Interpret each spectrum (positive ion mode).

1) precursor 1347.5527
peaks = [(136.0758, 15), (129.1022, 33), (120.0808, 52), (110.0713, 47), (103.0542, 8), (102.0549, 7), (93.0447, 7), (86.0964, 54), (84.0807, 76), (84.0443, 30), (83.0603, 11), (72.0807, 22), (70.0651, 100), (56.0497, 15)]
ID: Small ions: 129.1022 C6H13N2O+, 110.0713 C5H8N3+, 103.0542 C8H7+, 102.0549 C4H8NO2+, 93.0447 C5H5N2+, 86.0964 C5H12N+, 84.0807 C5H10N+, 84.0443 C4H6NO+, 83.0603 C4H7N2+, 72.0807 C4H10N+, 70.0651 C4H8N+, 56.0497 C3H6N+. Retention 292 s.

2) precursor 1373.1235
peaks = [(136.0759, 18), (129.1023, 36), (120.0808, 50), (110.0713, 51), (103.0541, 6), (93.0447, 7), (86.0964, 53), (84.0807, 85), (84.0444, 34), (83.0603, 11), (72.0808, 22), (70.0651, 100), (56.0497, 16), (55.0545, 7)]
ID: Small ions: 129.1023 C6H13N2O+, 110.0713 C5H8N3+, 103.0541 C8H7+, 93.0447 C5H5N2+, 86.0964 C5H12N+, 84.0807 C5H10N+, 84.0444 C4H6NO+, 83.0603 C4H7N2+, 72.0808 C4H10N+, 70.0651 C4H8N+, 56.0497 C3H6N+, 55.0545 C4H7+. Retention 292 s.

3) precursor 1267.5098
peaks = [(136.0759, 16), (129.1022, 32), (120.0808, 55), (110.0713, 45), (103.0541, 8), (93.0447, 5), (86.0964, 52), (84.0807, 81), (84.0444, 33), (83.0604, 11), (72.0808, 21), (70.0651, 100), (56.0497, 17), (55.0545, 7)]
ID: Small ions: 129.1022 C6H13N2O+, 110.0713 C5H8N3+, 103.0541 C8H7+, 93.0447 C5H5N2+, 86.0964 C5H12N+, 84.0807 C5H10N+, 84.0444 C4H6NO+, 83.0604 C4H7N2+, 72.0808 C4H10N+, 70.0651 C4H8N+, 56.0497 C3H6N+, 55.0545 C4H7+. Retention 292 s.

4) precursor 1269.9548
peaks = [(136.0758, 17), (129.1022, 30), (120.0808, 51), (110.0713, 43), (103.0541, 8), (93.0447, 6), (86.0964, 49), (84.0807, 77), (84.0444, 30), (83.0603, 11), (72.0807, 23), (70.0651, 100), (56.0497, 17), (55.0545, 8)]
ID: Small ions: 129.1022 C6H13N2O+, 110.0713 C5H8N3+, 103.0541 C8H7+, 93.0447 C5H5N2+, 86.0964 C5H12N+, 84.0807 C5H10N+, 84.0444 C4H6NO+, 83.0603 C4H7N2+, 72.0807 C4H10N+, 70.0651 C4H8N+, 56.0497 C3H6N+, 55.0545 C4H7+. Retention 292 s.

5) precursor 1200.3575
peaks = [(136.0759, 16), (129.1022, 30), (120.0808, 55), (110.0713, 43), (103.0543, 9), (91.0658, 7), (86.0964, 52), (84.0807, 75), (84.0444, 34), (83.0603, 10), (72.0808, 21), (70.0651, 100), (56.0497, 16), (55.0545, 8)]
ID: Small ions: 129.1022 C6H13N2O+, 110.0713 C5H8N3+, 103.0543 C8H7+, 86.0964 C5H12N+, 84.0807 C5H10N+, 84.0444 C4H6NO+, 83.0603 C4H7N2+, 72.0808 C4H10N+, 70.0651 C4H8N+, 56.0497 C3H6N+, 55.0545 C4H7+. Retention 293 s.

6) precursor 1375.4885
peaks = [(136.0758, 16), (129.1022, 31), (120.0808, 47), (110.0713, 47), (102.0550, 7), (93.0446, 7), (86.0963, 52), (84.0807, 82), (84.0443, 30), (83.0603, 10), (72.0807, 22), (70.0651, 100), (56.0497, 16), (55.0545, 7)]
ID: Small ions: 129.1022 C6H13N2O+, 110.0713 C5H8N3+, 102.0550 C4H8NO2+, 93.0446 C5H5N2+, 86.0963 C5H12N+, 84.0807 C5H10N+, 84.0443 C4H6NO+, 83.0603 C4H7N2+, 72.0807 C4H10N+, 70.0651 C4H8N+, 56.0497 C3H6N+, 55.0545 C4H7+. Retention 293 s.

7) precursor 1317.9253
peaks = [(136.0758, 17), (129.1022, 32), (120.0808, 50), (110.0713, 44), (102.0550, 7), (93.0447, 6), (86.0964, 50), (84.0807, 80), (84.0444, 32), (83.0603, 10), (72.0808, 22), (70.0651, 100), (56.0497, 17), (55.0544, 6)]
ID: Small ions: 129.1022 C6H13N2O+, 110.0713 C5H8N3+, 102.0550 C4H8NO2+, 93.0447 C5H5N2+, 86.0964 C5H12N+, 84.0807 C5H10N+, 84.0444 C4H6NO+, 83.0603 C4H7N2+, 72.0808 C4H10N+, 70.0651 C4H8N+, 56.0497 C3H6N+, 55.0544 C4H7+. Retention 293 s.

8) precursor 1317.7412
peaks = [(136.0757, 15), (129.1022, 30, "C6H13N2O+"), (120.0808, 50), (110.0713, 45, "C5H8N3+"), (103.0541, 7, "C8H7+"), (102.0549, 7, "C4H8NO2+"), (86.0964, 55, "C5H12N+"), (84.0807, 77, "C5H10N+"), (84.0444, 31, "C4H6NO+"), (83.0603, 11, "C4H7N2+"), (72.0807, 22, "C4H10N+"), (70.0651, 100, "C4H8N+"), (56.0497, 15, "C3H6N+"), (55.0545, 8, "C4H7+")]
ID: Likely formula C33H50N6O8 ([2M+H]+, ion C66H101N12O16+). This ion alone may not settle the call. Confidence 0.75. Retention 293 s.

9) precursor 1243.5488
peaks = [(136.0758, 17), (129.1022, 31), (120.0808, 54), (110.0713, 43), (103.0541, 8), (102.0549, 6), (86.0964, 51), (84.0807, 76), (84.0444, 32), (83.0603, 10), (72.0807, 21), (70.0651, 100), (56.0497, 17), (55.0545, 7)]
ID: Small ions: 129.1022 C6H13N2O+, 110.0713 C5H8N3+, 103.0541 C8H7+, 102.0549 C4H8NO2+, 86.0964 C5H12N+, 84.0807 C5H10N+, 84.0444 C4H6NO+, 83.0603 C4H7N2+, 72.0807 C4H10N+, 70.0651 C4H8N+, 56.0497 C3H6N+, 55.0545 C4H7+. Retention 293 s.

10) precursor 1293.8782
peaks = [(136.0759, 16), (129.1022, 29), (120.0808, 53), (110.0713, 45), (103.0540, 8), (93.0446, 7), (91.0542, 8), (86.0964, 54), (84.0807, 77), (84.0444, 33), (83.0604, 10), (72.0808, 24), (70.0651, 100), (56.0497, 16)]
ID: Small ions: 129.1022 C6H13N2O+, 110.0713 C5H8N3+, 103.0540 C8H7+, 93.0446 C5H5N2+, 91.0542 C7H7+, 86.0964 C5H12N+, 84.0807 C5H10N+, 84.0444 C4H6NO+, 83.0604 C4H7N2+, 72.0808 C4H10N+, 70.0651 C4H8N+, 56.0497 C3H6N+. Retention 293 s.

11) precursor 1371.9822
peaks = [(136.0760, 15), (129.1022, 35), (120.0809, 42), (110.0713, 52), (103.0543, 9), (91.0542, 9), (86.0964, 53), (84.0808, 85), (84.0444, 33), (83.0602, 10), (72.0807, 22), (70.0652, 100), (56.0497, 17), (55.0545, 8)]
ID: Small ions: 129.1022 C6H13N2O+, 110.0713 C5H8N3+, 103.0543 C8H7+, 91.0542 C7H7+, 86.0964 C5H12N+, 84.0808 C5H10N+, 84.0444 C4H6NO+, 83.0602 C4H7N2+, 72.0807 C4H10N+, 70.0652 C4H8N+, 56.0497 C3H6N+, 55.0545 C4H7+. Retention 293 s.

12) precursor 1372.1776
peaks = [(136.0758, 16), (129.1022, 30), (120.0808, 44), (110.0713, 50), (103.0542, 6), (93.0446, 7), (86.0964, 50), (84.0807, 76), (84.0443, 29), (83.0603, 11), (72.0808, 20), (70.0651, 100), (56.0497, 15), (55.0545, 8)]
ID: Small ions: 129.1022 C6H13N2O+, 110.0713 C5H8N3+, 103.0542 C8H7+, 93.0446 C5H5N2+, 86.0964 C5H12N+, 84.0807 C5H10N+, 84.0443 C4H6NO+, 83.0603 C4H7N2+, 72.0808 C4H10N+, 70.0651 C4H8N+, 56.0497 C3H6N+, 55.0545 C4H7+. Retention 294 s.

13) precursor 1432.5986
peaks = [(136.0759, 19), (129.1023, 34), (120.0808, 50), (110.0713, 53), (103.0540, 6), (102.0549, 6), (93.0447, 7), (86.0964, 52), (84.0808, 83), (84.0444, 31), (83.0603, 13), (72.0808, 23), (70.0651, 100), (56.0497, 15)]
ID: Small ions: 129.1023 C6H13N2O+, 110.0713 C5H8N3+, 103.0540 C8H7+, 102.0549 C4H8NO2+, 93.0447 C5H5N2+, 86.0964 C5H12N+, 84.0808 C5H10N+, 84.0444 C4H6NO+, 83.0603 C4H7N2+, 72.0808 C4H10N+, 70.0651 C4H8N+, 56.0497 C3H6N+. Retention 294 s.

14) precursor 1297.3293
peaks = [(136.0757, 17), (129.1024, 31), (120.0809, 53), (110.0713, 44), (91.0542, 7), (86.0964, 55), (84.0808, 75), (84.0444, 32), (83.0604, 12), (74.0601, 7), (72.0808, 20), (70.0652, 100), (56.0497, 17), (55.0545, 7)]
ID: Small ions: 129.1024 C6H13N2O+, 110.0713 C5H8N3+, 91.0542 C7H7+, 86.0964 C5H12N+, 84.0808 C5H10N+, 84.0444 C4H6NO+, 83.0604 C4H7N2+, 74.0601 C3H8NO+, 72.0808 C4H10N+, 70.0652 C4H8N+, 56.0497 C3H6N+, 55.0545 C4H7+. Retention 294 s.

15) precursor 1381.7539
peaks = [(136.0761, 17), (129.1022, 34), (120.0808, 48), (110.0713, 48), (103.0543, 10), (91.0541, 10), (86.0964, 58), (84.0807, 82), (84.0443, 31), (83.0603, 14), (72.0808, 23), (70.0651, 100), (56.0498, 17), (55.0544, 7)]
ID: Small ions: 129.1022 C6H13N2O+, 110.0713 C5H8N3+, 103.0543 C8H7+, 91.0541 C7H7+, 86.0964 C5H12N+, 84.0807 C5H10N+, 84.0443 C4H6NO+, 83.0603 C4H7N2+, 72.0808 C4H10N+, 70.0651 C4H8N+, 56.0498 C3H6N+, 55.0544 C4H7+. Retention 294 s.

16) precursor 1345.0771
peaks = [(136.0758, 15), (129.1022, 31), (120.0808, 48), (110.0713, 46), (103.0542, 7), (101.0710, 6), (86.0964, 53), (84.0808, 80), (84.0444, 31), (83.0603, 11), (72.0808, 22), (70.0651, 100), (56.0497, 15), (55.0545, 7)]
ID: Small ions: 129.1022 C6H13N2O+, 110.0713 C5H8N3+, 103.0542 C8H7+, 101.0710 C4H9N2O+, 86.0964 C5H12N+, 84.0808 C5H10N+, 84.0444 C4H6NO+, 83.0603 C4H7N2+, 72.0808 C4H10N+, 70.0651 C4H8N+, 56.0497 C3H6N+, 55.0545 C4H7+. Retention 294 s.

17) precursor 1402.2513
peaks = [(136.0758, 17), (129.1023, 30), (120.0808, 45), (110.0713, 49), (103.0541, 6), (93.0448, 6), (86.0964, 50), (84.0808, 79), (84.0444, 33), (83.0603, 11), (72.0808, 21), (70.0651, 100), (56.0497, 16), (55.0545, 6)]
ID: Small ions: 129.1023 C6H13N2O+, 110.0713 C5H8N3+, 103.0541 C8H7+, 93.0448 C5H5N2+, 86.0964 C5H12N+, 84.0808 C5H10N+, 84.0444 C4H6NO+, 83.0603 C4H7N2+, 72.0808 C4H10N+, 70.0651 C4H8N+, 56.0497 C3H6N+, 55.0545 C4H7+. Retention 295 s.

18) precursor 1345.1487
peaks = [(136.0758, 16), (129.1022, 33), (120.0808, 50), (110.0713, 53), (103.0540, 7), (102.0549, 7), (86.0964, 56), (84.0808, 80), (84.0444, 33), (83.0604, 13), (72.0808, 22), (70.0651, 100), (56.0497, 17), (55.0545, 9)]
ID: Small ions: 129.1022 C6H13N2O+, 110.0713 C5H8N3+, 103.0540 C8H7+, 102.0549 C4H8NO2+, 86.0964 C5H12N+, 84.0808 C5H10N+, 84.0444 C4H6NO+, 83.0604 C4H7N2+, 72.0808 C4H10N+, 70.0651 C4H8N+, 56.0497 C3H6N+, 55.0545 C4H7+. Retention 295 s.

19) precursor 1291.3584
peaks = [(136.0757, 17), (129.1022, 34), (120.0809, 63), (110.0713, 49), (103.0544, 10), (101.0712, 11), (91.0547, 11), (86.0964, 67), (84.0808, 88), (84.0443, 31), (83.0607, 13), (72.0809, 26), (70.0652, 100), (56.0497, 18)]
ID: Small ions: 129.1022 C6H13N2O+, 110.0713 C5H8N3+, 103.0544 C8H7+, 101.0712 C4H9N2O+, 86.0964 C5H12N+, 84.0808 C5H10N+, 84.0443 C4H6NO+, 83.0607 C4H7N2+, 72.0809 C4H10N+, 70.0652 C4H8N+, 56.0497 C3H6N+. Retention 295 s.

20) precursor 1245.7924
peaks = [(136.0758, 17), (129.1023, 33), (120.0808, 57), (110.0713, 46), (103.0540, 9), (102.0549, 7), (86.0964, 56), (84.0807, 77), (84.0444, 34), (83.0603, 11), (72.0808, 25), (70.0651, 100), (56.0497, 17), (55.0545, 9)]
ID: Small ions: 129.1023 C6H13N2O+, 110.0713 C5H8N3+, 103.0540 C8H7+, 102.0549 C4H8NO2+, 86.0964 C5H12N+, 84.0807 C5H10N+, 84.0444 C4H6NO+, 83.0603 C4H7N2+, 72.0808 C4H10N+, 70.0651 C4H8N+, 56.0497 C3H6N+, 55.0545 C4H7+. Retention 295 s.

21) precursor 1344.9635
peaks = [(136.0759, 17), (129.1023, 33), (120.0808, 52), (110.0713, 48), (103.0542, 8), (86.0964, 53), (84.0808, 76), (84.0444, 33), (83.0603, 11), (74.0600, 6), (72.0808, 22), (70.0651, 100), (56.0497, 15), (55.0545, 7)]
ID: Small ions: 129.1023 C6H13N2O+, 110.0713 C5H8N3+, 103.0542 C8H7+, 86.0964 C5H12N+, 84.0808 C5H10N+, 84.0444 C4H6NO+, 83.0603 C4H7N2+, 74.0600 C3H8NO+, 72.0808 C4H10N+, 70.0651 C4H8N+, 56.0497 C3H6N+, 55.0545 C4H7+. Retention 295 s.

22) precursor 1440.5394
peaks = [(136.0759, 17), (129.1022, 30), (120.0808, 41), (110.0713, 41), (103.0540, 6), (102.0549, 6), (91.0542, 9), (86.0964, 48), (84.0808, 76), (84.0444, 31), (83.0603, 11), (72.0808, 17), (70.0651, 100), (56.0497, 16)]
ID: Small ions: 129.1022 C6H13N2O+, 110.0713 C5H8N3+, 103.0540 C8H7+, 102.0549 C4H8NO2+, 91.0542 C7H7+, 86.0964 C5H12N+, 84.0808 C5H10N+, 84.0444 C4H6NO+, 83.0603 C4H7N2+, 72.0808 C4H10N+, 70.0651 C4H8N+, 56.0497 C3H6N+. Retention 296 s.

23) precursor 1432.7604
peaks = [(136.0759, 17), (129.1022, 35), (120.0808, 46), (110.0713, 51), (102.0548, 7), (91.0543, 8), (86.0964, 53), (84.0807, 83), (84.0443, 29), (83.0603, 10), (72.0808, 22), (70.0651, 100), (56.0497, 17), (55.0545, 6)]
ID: Small ions: 129.1022 C6H13N2O+, 110.0713 C5H8N3+, 102.0548 C4H8NO2+, 91.0543 C7H7+, 86.0964 C5H12N+, 84.0807 C5H10N+, 84.0443 C4H6NO+, 83.0603 C4H7N2+, 72.0808 C4H10N+, 70.0651 C4H8N+, 56.0497 C3H6N+, 55.0545 C4H7+. Retention 297 s.

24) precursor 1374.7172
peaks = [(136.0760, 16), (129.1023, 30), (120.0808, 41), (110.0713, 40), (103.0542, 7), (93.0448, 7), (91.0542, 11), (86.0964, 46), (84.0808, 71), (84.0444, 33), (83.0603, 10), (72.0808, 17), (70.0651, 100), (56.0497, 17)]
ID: Small ions: 129.1023 C6H13N2O+, 110.0713 C5H8N3+, 103.0542 C8H7+, 93.0448 C5H5N2+, 91.0542 C7H7+, 86.0964 C5H12N+, 84.0808 C5H10N+, 84.0444 C4H6NO+, 83.0603 C4H7N2+, 72.0808 C4H10N+, 70.0651 C4H8N+, 56.0497 C3H6N+. Retention 298 s.

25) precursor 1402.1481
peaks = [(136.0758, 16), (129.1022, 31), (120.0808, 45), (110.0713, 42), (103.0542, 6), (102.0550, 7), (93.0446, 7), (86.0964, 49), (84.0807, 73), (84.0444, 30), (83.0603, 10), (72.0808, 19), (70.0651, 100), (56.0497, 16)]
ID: Small ions: 129.1022 C6H13N2O+, 110.0713 C5H8N3+, 103.0542 C8H7+, 102.0550 C4H8NO2+, 93.0446 C5H5N2+, 86.0964 C5H12N+, 84.0807 C5H10N+, 84.0444 C4H6NO+, 83.0603 C4H7N2+, 72.0808 C4H10N+, 70.0651 C4H8N+, 56.0497 C3H6N+. Retention 299 s.

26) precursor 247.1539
peaks = [(229.1432, 100, "C12H21O4+ loss of H2O"), (189.1120, 42, "C9H17O4+ loss of C3H6O"), (161.0807, 9, "C7H13O4+ loss of C5H10O"), (143.0703, 23, "C7H11O3+"), (125.0961, 48, "C8H13O+"), (107.0855, 15, "C8H11+"), (97.1011, 56, "C7H13+"), (97.0648, 8, "C6H9O+"), (83.0854, 27, "C6H11+"), (81.0698, 8, "C6H9+"), (79.0542, 12, "C6H7+"), (69.0699, 39, "C5H9+"), (67.0543, 9, "C5H7+"), (55.0545, 45, "C4H7+")]
ID: [M+H]+ of C12H22O5; best candidate, uncertain: 9-(3-hydroxypropoxy)-9-oxononanoic acid, O=C(O)CCCCCCCC(=O)OCCCO. Confidence 0.56. Retention 299 s.
Chance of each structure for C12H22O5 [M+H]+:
- 9-(3-hydroxypropoxy)-9-oxononanoic acid, O=C(O)CCCCCCCC(=O)OCCCO, p=0.56
- 7-(5-hydroxypentoxy)-7-oxoheptanoic acid, O=C(O)CCCCCC(=O)OCCCCCO, p=0.08
- 9-(2-hydroxypropoxy)-9-oxononanoic acid, CC(O)COC(=O)CCCCCCCC(=O)O, p=0.04
- not listed, p=0.32

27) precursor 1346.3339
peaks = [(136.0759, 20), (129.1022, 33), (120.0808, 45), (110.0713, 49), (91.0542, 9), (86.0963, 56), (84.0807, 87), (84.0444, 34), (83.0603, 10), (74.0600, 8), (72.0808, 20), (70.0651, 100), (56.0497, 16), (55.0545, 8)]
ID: Small ions: 129.1022 C6H13N2O+, 110.0713 C5H8N3+, 91.0542 C7H7+, 86.0963 C5H12N+, 84.0807 C5H10N+, 84.0444 C4H6NO+, 83.0603 C4H7N2+, 74.0600 C3H8NO+, 72.0808 C4H10N+, 70.0651 C4H8N+, 56.0497 C3H6N+, 55.0545 C4H7+. Retention 299 s.

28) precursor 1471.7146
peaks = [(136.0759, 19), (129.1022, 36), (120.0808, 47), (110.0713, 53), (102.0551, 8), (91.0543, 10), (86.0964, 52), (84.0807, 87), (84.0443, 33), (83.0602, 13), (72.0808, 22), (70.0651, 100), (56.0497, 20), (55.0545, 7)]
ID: Small ions: 129.1022 C6H13N2O+, 110.0713 C5H8N3+, 102.0551 C4H8NO2+, 91.0543 C7H7+, 86.0964 C5H12N+, 84.0807 C5H10N+, 84.0443 C4H6NO+, 83.0602 C4H7N2+, 72.0808 C4H10N+, 70.0651 C4H8N+, 56.0497 C3H6N+, 55.0545 C4H7+. Retention 299 s.

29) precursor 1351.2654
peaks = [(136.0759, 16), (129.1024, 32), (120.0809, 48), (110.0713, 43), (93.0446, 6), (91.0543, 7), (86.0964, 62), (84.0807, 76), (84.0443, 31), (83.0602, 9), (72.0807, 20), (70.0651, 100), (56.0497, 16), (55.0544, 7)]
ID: Small ions: 129.1024 C6H13N2O+, 110.0713 C5H8N3+, 93.0446 C5H5N2+, 91.0543 C7H7+, 86.0964 C5H12N+, 84.0807 C5H10N+, 84.0443 C4H6NO+, 83.0602 C4H7N2+, 72.0807 C4H10N+, 70.0651 C4H8N+, 56.0497 C3H6N+, 55.0544 C4H7+. Retention 300 s.

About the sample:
Organism: Mus musculus
Acquired on: Q Exactive
Extract: 70% methanol
Material: blood serum
Dataset: BAAT knockout mouse metabolome
MassIVE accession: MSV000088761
